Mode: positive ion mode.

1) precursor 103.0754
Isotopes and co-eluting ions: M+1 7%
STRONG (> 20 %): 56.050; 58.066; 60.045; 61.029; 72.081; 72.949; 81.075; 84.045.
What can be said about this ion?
Likely formula C5H10O2 ([M+H]+, ion C5H11O2+). Some main peaks are unassigned, so the spectrum may be mixed. It comes off at 362 s. CE 35.

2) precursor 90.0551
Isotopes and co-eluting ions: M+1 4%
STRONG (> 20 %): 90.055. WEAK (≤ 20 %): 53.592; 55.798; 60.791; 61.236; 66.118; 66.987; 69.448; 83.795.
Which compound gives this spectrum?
Ion formula C3H8NO2+; adduct and structure open. This scan alone may not settle the call. Some main peaks are unassigned, so the spectrum may be mixed. It comes off at 363 s. CE 35.

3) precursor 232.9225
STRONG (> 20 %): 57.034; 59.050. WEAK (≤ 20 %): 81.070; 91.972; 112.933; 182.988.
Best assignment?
Unknown. The spectrum may be mixed. It comes off at 362 s. CE 35.

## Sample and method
Sample origin: Vibrio cholerae
MS platform: Thermo Fusion Orbitrap
Strain: N16961 background
Material: bacterial cells
Method: hilic pos
Data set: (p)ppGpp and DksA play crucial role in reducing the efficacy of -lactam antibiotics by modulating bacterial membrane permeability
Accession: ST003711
